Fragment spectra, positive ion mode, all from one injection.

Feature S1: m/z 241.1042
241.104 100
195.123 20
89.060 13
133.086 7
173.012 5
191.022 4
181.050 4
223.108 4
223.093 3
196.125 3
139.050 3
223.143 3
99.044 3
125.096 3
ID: Ion formula probably C10H18NaO5+. This ion alone may not settle the call. tR 29 s.

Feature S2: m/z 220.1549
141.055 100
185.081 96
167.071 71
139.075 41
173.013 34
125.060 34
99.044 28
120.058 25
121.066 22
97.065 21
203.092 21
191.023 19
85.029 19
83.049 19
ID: Likely formula C10H18O4 ([M+NH4]+, ion C10H22NO4+). tR 29 s.

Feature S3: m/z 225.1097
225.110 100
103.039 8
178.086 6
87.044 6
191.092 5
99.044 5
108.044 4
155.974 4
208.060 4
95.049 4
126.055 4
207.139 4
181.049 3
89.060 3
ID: By mass alone: 103.039 C4H7O3+, 89.060 C4H9O2+, 87.044 C4H7O2+. No confident formula. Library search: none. tR 29 s.

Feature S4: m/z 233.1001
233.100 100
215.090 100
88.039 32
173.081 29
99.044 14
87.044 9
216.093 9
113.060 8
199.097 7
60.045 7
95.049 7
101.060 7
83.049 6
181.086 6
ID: Ion formula probably C8H18NaO6+. Estimated probability 0.56. tR 30 s.
Annotated peaks: 83.049: C5H7O+; 87.044: C4H7O2+; 95.049: C6H7O+; 99.044: C5H7O2+; 101.060: C5H9O2+; 113.060: C6H9O2+; 173.081: C8H13O4+ (H5NaO2 lost); 215.090: C8H16NaO5+ (H2O lost); 233.100: precursor

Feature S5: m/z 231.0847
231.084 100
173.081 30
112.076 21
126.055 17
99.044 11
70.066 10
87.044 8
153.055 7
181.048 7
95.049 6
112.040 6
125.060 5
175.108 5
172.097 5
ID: By mass alone: 112.040 C5H6NO2+, 87.044 C4H7O2+, 70.066 C4H8N+. No confident formula. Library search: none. tR 30 s.

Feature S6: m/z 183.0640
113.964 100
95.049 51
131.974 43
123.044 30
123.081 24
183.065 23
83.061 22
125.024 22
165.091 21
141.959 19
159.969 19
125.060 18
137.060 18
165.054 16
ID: Likely formula C9H10O4 ([M+H]+, ion C9H11O4+). tR 30 s.

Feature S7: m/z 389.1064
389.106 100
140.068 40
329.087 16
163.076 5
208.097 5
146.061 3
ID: Ion formula probably C14H22NaO11+. This ion alone may not settle the call. tR 31 s.

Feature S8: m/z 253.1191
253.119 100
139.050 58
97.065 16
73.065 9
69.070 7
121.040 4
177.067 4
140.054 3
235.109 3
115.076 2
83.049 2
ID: Likely formula C12H16N2O4 ([M+H]+, ion C12H17N2O4+). Estimated probability 0.73. tR 31 s.
Annotated peaks: 69.070: C5H9+; 73.065: C4H9O+; 97.065: C6H9O+; 121.040: C6H5N2O+; 139.050: C6H7N2O2+; 177.067: C9H9N2O2+ (C3H8O2 lost); 235.109: C12H15N2O3+ (H2O lost); 253.119: precursor

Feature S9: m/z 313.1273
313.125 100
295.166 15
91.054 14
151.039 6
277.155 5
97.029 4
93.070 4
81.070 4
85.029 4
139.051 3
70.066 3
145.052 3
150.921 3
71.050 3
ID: By mass alone: 93.070 C7H9+, 91.054 C7H7+, 85.029 C4H5O2+, 81.070 C6H9+, 70.066 C4H8N+. No confident formula. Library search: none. tR 31 s.

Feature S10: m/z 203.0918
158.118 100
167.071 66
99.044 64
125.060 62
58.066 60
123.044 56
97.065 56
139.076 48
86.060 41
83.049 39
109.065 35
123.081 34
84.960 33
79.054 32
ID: Composition C9H15O5+; not identified further. This scan alone may not settle the call. Estimated probability 0.93. tR 31 s.
Annotated peaks: 79.054: C6H7+; 83.049: C5H7O+; 97.065: C6H9O+; 99.044: C5H7O2+; 109.065: C7H9O+ (C2H6O4 lost); 123.044: C7H7O2+ (C2H8O3 lost); 125.060: C7H9O2+ (C2H6O3 lost); 139.076: C8H11O2+ (CH2O2 + H2O lost); 167.071: C9H11O3+ (2 H2O lost)

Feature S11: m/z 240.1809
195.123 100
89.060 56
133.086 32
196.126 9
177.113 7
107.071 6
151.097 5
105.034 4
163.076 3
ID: Likely 3,6,9,12-Tetraoxatetradecan-1-ol, CCOCCOCCOCCOCCO (C10H22O5, [M+NH4]+). Likely class: Organooxygen compounds. Estimated probability 0.73. tR 32 s.
Annotated peaks: 89.060: C4H9O2+; 107.071: C4H11O3+ (piece *OCCOCCO); 151.097: C6H15O4+ (piece *OCCOCCOCCO); 177.113: C8H17O4+ (C2H9NO lost); 195.123: C8H19O5+ (C2H7N lost)
Possible structures for C10H22O5 [M+NH4]+ (probability): 0.73 3,6,9,12-Tetraoxatetradecan-1-ol, CCOCCOCCOCCOCCO; 0.27 something else

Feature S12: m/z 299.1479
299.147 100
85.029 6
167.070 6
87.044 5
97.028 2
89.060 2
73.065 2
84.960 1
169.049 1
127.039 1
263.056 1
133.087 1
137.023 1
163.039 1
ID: By mass alone: 89.060 C4H9O2+, 87.044 C4H7O2+, 85.029 C4H5O2+. No confident formula. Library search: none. tR 32 s.

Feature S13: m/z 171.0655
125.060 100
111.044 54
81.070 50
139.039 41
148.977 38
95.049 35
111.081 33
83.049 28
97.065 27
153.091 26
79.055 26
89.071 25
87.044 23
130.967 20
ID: Likely formula C8H10O4 ([M+H]+, ion C8H11O4+). Estimated probability 0.81. tR 32 s.
Annotated peaks: 79.055: C6H7+ (C2H4O4 lost); 81.070: C6H9+ (C2H2O4 lost); 83.049: C5H7O+ (C3H4O3 lost); 87.044: C4H7O2+ (C4H4O2 lost); 95.049: C6H7O+ (C2H4O3 lost); 97.065: C6H9O+ (C2H2O3 lost); 111.044: C6H7O2+ (C2H4O2 lost); 125.060: C7H9O2+ (CH2O2 lost); 139.039: C7H7O3+ (CH4O lost)

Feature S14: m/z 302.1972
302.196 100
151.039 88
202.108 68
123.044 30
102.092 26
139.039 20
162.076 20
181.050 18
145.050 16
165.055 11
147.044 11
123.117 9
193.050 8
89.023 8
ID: Ion formula probably C15H28NO5+. Estimated probability 0.56. tR 32 s.
Annotated peaks: 89.023: C3H5O3+; 102.092: C5H12NO+; 123.044: C7H7O2+; 123.117: C9H15+; 139.039: C7H7O3+; 145.050: C6H9O4+; 147.044: C9H7O2+; 151.039: C8H7O3+; 162.076: C6H12NO4+; 165.055: C9H9O3+; 202.108: C9H16NO4+; 302.196: precursor
Possible structures for C15H27NO5 [M+H]+ (probability): 0.22 CC1(C)CC(O)CC(C)(C)N1CCOC(=O)CCC(=O)O; 0.08 CC1(C)CC(O)CC(C)(C)N1CCOC(=O)CCOC=O; 0.70 something else

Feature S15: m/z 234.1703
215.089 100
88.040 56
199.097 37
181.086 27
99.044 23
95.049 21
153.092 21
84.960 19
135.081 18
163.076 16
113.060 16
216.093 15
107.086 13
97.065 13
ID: Ion formula probably C11H24NO4+. tR 32 s.

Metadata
Species: Homo sapiens
MS platform: Q Exactive
Material: arm skin swab
Extract: ethanol-water (9:1)
Time: day 14
Method: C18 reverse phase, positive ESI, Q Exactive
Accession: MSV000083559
